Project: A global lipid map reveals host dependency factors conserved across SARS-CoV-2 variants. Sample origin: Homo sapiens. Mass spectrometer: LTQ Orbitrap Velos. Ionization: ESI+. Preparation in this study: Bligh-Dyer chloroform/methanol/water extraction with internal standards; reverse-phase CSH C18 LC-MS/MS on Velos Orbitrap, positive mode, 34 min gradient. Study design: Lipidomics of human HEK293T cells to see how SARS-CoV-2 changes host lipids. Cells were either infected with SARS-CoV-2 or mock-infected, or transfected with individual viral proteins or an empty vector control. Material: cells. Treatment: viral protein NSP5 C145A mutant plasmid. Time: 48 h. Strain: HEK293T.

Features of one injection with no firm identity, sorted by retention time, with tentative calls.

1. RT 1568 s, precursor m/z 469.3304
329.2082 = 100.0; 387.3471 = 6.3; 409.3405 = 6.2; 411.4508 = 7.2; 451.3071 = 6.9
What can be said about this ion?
Ion formula probably C28H46NaO4+.

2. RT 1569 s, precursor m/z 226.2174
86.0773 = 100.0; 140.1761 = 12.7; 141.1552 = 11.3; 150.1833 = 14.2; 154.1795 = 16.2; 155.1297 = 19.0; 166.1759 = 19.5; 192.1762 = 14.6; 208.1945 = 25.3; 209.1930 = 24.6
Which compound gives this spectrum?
Ion formula probably C14H28NO+. This scan alone may not settle the call. Some main peaks are unassigned, so the spectrum may be mixed.

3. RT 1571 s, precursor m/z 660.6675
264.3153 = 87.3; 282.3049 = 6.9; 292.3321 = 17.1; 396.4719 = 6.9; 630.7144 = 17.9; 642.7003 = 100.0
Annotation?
Composition C44H86NO2+; not identified further. This scan alone may not settle the call. Some main peaks are unassigned, so the spectrum may be mixed.

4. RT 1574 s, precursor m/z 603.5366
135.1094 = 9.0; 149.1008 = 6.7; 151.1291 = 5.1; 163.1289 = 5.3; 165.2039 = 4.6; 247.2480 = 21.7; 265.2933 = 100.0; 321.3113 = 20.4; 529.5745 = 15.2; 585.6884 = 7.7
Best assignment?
Ion formula probably C39H71O4+. Some main peaks are unassigned, so the spectrum may be mixed.

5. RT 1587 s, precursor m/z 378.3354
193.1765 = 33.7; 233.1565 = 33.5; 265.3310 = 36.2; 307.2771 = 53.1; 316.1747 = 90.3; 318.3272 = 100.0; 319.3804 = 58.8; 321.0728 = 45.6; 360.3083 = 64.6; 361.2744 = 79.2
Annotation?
Ion formula probably C22H45NNaO2+. Another ion of the same compound would help confirm this. Some main peaks are unassigned, so the spectrum may be mixed.

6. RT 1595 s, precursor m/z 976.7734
793.7871 = 26.6; 917.7756 = 100.0 <C55H107NaO6P+ (CHNO2 lost)>; 918.4542 = 31.8
Best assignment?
Ion formula probably C56H108NNaO8P+. Class: Glycerophospholipids. This scan alone may not settle the call. Confidence 0.82.

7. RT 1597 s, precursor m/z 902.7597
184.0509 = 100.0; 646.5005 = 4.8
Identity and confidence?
Ion formula probably C52H105NO8P+. This scan alone may not settle the call. Confidence 0.73.

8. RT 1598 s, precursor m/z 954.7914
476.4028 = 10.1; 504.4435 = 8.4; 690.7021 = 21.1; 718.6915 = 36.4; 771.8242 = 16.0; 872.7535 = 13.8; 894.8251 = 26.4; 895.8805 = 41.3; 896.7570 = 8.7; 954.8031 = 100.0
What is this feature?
Ion formula probably C56H109NO8P+. Another ion of the same compound would help confirm this.

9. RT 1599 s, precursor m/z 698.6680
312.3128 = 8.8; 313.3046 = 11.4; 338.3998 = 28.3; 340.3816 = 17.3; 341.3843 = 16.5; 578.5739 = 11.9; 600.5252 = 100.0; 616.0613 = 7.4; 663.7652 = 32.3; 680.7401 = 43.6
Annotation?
Ion formula probably C43H88NO5+. This scan alone may not settle the call. Some main peaks are unassigned, so the spectrum may be mixed.

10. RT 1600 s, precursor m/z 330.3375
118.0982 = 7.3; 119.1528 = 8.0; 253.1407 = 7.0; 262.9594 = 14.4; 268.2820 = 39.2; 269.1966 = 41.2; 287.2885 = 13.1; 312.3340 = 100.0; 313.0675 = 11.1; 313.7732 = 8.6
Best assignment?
Ion formula probably C20H44NO2+. Some main peaks are unassigned, so the spectrum may be mixed.

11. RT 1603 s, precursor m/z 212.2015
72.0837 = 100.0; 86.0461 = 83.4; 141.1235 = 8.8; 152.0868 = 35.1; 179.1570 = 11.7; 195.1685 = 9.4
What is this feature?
Ion formula probably C13H26NO+. Some main peaks are unassigned, so the spectrum may be mixed.

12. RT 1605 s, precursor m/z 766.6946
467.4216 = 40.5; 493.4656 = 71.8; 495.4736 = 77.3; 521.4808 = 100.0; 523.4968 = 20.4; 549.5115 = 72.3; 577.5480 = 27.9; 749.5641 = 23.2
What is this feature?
Composition C47H92NO6+; not identified further. This scan alone may not settle the call.

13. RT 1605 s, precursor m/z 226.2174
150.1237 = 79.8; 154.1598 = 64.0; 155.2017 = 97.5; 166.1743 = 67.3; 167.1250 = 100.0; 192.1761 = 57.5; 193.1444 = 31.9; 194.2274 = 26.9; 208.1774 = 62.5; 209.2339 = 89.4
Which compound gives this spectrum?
Ion formula probably C14H28NO+. This scan alone may not settle the call. Some main peaks are unassigned, so the spectrum may be mixed.

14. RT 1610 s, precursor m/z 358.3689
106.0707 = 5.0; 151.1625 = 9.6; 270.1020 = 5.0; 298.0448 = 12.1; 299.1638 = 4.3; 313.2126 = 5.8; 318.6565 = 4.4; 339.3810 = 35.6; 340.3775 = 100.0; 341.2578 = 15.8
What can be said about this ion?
Ion formula probably C22H48NO2+. Some main peaks are unassigned, so the spectrum may be mixed.

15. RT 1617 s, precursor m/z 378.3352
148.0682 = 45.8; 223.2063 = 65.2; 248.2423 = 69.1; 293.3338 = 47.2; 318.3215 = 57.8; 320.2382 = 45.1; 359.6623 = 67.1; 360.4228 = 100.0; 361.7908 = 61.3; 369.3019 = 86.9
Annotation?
Ion formula probably C22H45NNaO2+. Another ion of the same compound would help confirm this. Some main peaks are unassigned, so the spectrum may be mixed.

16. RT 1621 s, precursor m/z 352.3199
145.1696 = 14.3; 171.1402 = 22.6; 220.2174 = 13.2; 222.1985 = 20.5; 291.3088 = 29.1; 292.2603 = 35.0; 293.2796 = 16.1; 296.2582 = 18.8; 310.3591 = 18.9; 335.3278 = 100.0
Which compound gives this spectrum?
Ion formula probably C20H43NNaO2+. Another ion of the same compound would help confirm this. Some main peaks are unassigned, so the spectrum may be mixed.

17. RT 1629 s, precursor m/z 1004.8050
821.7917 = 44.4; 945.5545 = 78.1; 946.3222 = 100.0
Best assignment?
Composition C58H112NNaO8P+; not identified further. This scan alone may not settle the call. Some main peaks are unassigned, so the spectrum may be mixed.

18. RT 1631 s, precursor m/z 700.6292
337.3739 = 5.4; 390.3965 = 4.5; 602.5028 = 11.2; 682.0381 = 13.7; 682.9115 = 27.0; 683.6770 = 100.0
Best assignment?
Ion formula probably C42H86NO4S+. This scan alone may not settle the call. Some main peaks are unassigned, so the spectrum may be mixed.

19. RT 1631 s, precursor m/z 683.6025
115.0216 = 36.1 <C5H7OS+>; 143.0166 = 100.0 <C6H7O2S+>; 161.0273 = 7.7 <C6H9O3S+>
Annotation?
Ion formula probably C42H83O4S+. Confidence 0.76.

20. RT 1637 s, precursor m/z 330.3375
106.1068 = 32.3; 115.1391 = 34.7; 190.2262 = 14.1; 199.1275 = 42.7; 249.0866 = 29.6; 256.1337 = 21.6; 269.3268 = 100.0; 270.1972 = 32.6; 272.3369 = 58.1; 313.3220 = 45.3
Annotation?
Ion formula probably C20H44NO2+. Some main peaks are unassigned, so the spectrum may be mixed.

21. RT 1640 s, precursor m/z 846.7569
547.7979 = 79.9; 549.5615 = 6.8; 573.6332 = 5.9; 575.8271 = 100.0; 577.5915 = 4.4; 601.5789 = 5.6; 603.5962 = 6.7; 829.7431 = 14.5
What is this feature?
Ion formula probably C53H100NO6+. This scan alone may not settle the call. Some main peaks are unassigned, so the spectrum may be mixed.

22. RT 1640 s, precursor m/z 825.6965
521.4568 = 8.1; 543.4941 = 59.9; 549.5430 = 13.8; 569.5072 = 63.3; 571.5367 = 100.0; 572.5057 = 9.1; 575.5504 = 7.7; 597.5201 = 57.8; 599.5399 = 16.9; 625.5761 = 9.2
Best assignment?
Composition C51H94NaO6+; not identified further. This scan alone may not settle the call.

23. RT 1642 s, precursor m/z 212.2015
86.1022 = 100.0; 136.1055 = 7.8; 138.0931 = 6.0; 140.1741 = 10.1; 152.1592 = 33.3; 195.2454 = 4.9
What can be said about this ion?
Ion formula probably C13H26NO+. Some main peaks are unassigned, so the spectrum may be mixed.

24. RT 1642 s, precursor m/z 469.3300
171.0576 = 5.0; 329.2130 = 100.0 <C21H29O3+ (C7H17NaO lost)>; 387.2267 = 8.9; 411.1545 = 14.4; 451.5249 = 6.1
What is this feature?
Ion formula probably C28H46NaO4+. Confidence 0.68.

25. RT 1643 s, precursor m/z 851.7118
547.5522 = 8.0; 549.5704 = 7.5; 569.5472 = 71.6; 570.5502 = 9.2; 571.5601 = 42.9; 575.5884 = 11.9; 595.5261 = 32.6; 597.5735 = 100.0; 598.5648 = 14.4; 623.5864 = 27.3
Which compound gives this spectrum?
Composition C53H96NaO6+; not identified further. This scan alone may not settle the call.

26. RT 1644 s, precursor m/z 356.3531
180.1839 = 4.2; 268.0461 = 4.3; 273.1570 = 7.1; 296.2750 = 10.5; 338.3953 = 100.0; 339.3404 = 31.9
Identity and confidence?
Ion formula probably C22H46NO2+. Some main peaks are unassigned, so the spectrum may be mixed.

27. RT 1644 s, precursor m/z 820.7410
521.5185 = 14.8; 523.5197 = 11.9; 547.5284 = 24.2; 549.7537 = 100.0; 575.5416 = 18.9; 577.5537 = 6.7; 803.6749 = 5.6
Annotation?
Composition C51H98NO6+; not identified further. This scan alone may not settle the call. Some main peaks are unassigned, so the spectrum may be mixed.

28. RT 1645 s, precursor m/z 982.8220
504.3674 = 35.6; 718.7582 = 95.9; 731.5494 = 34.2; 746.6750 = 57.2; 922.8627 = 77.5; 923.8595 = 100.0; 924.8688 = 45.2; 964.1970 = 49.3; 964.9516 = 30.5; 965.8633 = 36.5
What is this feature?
Ion formula probably C58H113NO8P+. Another ion of the same compound would help confirm this.

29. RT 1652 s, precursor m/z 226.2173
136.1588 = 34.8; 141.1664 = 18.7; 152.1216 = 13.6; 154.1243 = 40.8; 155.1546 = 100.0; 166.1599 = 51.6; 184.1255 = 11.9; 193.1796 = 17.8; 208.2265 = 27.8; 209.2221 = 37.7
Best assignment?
Ion formula probably C14H28NO+. This scan alone may not settle the call. Some main peaks are unassigned, so the spectrum may be mixed.

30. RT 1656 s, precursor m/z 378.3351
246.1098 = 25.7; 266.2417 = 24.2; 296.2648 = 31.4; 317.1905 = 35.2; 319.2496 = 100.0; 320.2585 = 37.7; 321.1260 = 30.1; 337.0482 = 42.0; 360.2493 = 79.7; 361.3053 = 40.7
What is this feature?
Composition C22H45NNaO2+; not identified further. Another ion of the same compound would help confirm this. Some main peaks are unassigned, so the spectrum may be mixed.

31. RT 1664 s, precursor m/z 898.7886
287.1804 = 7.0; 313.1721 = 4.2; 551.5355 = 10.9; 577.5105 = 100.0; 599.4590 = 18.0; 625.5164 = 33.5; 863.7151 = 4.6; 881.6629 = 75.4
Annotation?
Composition C57H104NO6+; not identified further.

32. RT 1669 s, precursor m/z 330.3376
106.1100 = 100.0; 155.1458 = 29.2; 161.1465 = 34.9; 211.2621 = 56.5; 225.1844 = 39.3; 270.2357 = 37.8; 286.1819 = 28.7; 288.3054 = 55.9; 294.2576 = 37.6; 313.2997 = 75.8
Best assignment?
Ion formula probably C20H44NO2+. Some main peaks are unassigned, so the spectrum may be mixed.

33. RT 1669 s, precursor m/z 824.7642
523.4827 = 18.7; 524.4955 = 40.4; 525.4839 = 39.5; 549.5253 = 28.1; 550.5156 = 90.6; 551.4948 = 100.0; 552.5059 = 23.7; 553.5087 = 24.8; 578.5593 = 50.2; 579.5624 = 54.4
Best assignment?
Ion formula probably C51H100NO6+. The selected precursor is its M+2 isotope peak.

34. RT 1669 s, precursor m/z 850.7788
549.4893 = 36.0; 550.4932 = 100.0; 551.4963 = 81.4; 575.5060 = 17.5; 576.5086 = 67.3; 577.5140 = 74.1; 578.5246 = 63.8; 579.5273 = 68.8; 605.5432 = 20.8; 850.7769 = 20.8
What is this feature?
Ion formula probably C53H102NO6+. The selected precursor is its M+2 isotope peak.
